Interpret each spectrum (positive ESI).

MsmsSpectrum(title="S1", pepmass=419.2202, mz=[245.1358, 231.1219, 227.1279, 401.2160, 213.1118, 189.1111, 175.0943, 171.0970, 383.2025, 125.0947, 214.1198, 227.0773, 228.1323, 190.1174, 191.0646, 97.1018, 167.0683, 231.0632], rel=[100, 64, 62, 47, 41, 24, 15, 13, 13, 11, 11, 8, 8, 7, 7, 6, 6, 6], label=["", "C11H19O5+", "C12H19O4+", "C20H33O8+ (H2O lost)", "C11H17O4+", "C9H17O4+", "", "", "", "", "", "C7H15O8+", "", "", "", "C7H13+", "", ""])
Call: Composition C20H35O9+; not identified further. Likely class: Glycerolipids. Elutes at 4.2 min.

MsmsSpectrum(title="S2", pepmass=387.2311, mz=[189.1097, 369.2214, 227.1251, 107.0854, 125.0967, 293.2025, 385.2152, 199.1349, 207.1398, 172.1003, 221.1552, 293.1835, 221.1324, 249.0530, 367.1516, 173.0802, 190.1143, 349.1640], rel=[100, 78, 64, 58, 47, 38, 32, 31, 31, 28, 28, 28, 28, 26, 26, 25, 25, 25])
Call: Tentative composition C20H35O7+. Another ion of the same compound would help confirm this. Elutes at 4.3 min.

MsmsSpectrum(title="S3", pepmass=405.2410, mz=[387.2353, 245.1390, 388.2407, 369.2299, 217.1405, 171.1008, 227.1286, 189.1128, 370.2267, 246.1390, 285.1707, 97.1025, 143.1048, 389.2410, 125.0990, 263.1457, 153.0919, 231.1258], rel=[100, 43, 27, 24, 20, 18, 16, 13, 11, 7, 6, 5, 5, 4, 3, 3, 3, 3], label=["C20H35O7+ (H2O lost)", "C12H21O5+", "", "C20H33O6+ (2 H2O lost)", "", "C9H15O3+", "C12H19O4+", "C9H17O4+", "", "", "C15H25O5+", "C7H13+", "", "", "", "", "", ""])
Call: Tentative composition C20H37O8+. Elutes at 4.3 min.

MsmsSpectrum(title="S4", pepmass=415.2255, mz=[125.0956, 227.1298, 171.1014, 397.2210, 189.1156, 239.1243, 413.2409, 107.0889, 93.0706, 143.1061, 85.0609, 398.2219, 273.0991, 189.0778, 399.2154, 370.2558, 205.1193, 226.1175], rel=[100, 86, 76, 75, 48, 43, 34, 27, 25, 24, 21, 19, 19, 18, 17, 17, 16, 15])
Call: Neutral losses: H2O to 397.2210. By mass alone: 93.0706 C7H9+. Elutes at 4.4 min.

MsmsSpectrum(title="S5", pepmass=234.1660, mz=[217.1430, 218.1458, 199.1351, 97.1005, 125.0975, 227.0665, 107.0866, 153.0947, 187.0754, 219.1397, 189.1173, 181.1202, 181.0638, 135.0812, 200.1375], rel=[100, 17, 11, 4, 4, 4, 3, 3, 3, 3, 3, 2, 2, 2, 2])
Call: Neutral losses: NH3 to 217.1430. Formula candidates: C11H24NO4+ 0.52. Assuming C11H24NO4+: assigned ions: 217.1430 C11H21O4+, 199.1351 C11H19O3+, 125.0975 C8H13O+, 97.1005 C7H13+. Elutes at 4.4 min.

MsmsSpectrum(title="S6", pepmass=433.2353, mz=[245.1378, 227.1274, 415.2308, 246.1419, 171.1022, 189.1103, 125.0956, 416.2355, 397.2215, 228.1304, 217.1433, 218.1510, 190.1128, 398.2300, 245.1010, 97.1025, 417.2428], rel=[100, 56, 42, 19, 17, 17, 16, 13, 12, 12, 12, 3, 3, 3, 3, 3, 2], label=["C12H21O5+", "C12H19O4+", "C21H35O8+ (H2O lost)", "", "C9H15O3+", "", "C8H13O+", "", "C21H33O7+ (2 H2O lost)", "", "C11H21O4+", "", "", "", "", "", ""])
Call: Tentative composition C21H37O9+. Elutes at 4.4 min.

MsmsSpectrum(title="S7", pepmass=273.1656, mz=[245.1379, 246.1391, 163.1105, 99.0781, 255.1849, 227.1377, 230.1389, 118.0752, 121.1005, 143.0630, 125.1038, 238.1847, 215.1236, 173.1026, 171.8633], rel=[100, 21, 14, 11, 9, 9, 8, 8, 8, 7, 5, 5, 4, 4, 3], label=["C12H21O5+ (C2H4 lost)", "", "C11H15O+", "", "", "", "", "", "C9H13+", "", "", "", "", "", ""])
Call: Tentative composition C14H25O5+. This scan alone may not settle the call. Elutes at 4.4 min.

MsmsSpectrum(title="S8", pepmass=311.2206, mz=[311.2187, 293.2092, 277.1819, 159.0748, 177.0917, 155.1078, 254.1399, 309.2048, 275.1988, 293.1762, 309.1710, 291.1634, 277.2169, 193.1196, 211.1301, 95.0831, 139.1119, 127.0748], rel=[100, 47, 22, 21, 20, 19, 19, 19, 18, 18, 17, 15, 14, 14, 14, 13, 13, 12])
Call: No confident match or formula. Elutes at 4.5 min.

MsmsSpectrum(title="S9", pepmass=329.2265, mz=[293.2108, 311.2227, 211.1339, 312.2238, 155.1089, 291.1971, 157.1216, 327.1820, 212.1167, 195.1380, 109.0996, 275.2063, 227.1312, 265.1987, 99.0829, 309.2092, 292.1983, 193.1215], rel=[100, 68, 50, 23, 22, 22, 22, 20, 16, 16, 15, 15, 15, 14, 13, 13, 12, 12], label=["C18H29O3+ (2 H2O lost)", "C18H31O4+ (H2O lost)", "C12H19O3+", "", "", "", "C9H17O2+", "", "", "C12H19O2+", "", "", "", "", "", "", "", ""])
Call: Tentative composition C18H33O5+. Another ion of the same compound would help confirm this. Elutes at 4.5 min.

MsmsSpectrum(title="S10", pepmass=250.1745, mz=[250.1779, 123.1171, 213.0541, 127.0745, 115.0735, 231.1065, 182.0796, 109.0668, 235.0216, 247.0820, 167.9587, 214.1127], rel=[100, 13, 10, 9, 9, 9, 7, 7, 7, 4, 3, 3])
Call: Tentative composition C13H25NNaO2+. Another ion of the same compound would help confirm this. Elutes at 4.6 min.

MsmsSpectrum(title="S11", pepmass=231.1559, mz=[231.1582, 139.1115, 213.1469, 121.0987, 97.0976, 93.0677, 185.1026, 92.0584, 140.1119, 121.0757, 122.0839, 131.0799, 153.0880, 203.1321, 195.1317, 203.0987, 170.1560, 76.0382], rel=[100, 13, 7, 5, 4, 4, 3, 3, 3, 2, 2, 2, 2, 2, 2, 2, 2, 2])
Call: Neutral losses: H2O to 213.1469. By mass alone: 170.1560 C10H20NO+. Elutes at 4.8 min.

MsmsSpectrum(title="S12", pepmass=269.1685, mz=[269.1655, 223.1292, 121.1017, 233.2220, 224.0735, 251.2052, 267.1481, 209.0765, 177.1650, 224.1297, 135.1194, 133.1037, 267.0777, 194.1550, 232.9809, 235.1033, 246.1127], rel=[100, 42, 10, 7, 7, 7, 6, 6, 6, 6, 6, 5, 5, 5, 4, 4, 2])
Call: Neutral losses: C2H6O to 223.1292. By mass alone: 121.1017 C9H13+. Elutes at 4.8 min.

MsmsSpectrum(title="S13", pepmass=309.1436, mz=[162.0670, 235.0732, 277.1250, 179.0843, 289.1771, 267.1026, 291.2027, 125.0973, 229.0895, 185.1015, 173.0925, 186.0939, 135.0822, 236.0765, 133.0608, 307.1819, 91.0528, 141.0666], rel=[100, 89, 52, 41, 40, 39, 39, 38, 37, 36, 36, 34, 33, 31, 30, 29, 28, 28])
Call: No annotation. Elutes at 4.9 min.

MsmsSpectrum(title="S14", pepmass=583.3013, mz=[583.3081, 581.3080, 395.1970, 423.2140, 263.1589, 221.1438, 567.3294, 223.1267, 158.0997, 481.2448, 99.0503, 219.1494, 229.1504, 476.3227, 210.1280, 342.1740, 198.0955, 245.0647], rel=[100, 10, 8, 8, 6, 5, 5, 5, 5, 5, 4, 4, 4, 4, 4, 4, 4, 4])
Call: Composition C28H48NaO11+; not identified further. Another ion of the same compound would help confirm this. Elutes at 5.1 min.

MsmsSpectrum(title="S15", pepmass=561.3179, mz=[401.2174, 543.3221, 373.2216, 227.1247, 245.1354, 525.3035, 355.2064, 387.2307, 415.2291, 544.3290, 213.1127, 544.3047, 259.1533, 559.3188, 369.2360, 243.1221, 190.1093, 388.2412], rel=[100, 84, 83, 51, 39, 38, 36, 36, 28, 28, 26, 26, 24, 23, 22, 21, 18, 18], label=["C20H33O8+", "C28H47O10+ (H2O lost)", "C19H33O7+", "", "C19H17+", "C28H45O9+ (2 H2O lost)", "", "", "", "", "C11H17O4+", "", "C13H23O5+", "", "", "C12H19O5+", "", ""])
Call: Tentative composition C28H49O11+. Elutes at 5.1 min.

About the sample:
Organism or sample type: Mus musculus
Mass spectrometer: maXis
Preparation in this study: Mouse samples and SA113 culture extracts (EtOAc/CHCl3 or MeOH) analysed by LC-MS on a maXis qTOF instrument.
Sample metadata: group: G1
Dataset: Staphylococcus aureus SA113 - Mice atopic dermatitis experiments
Repository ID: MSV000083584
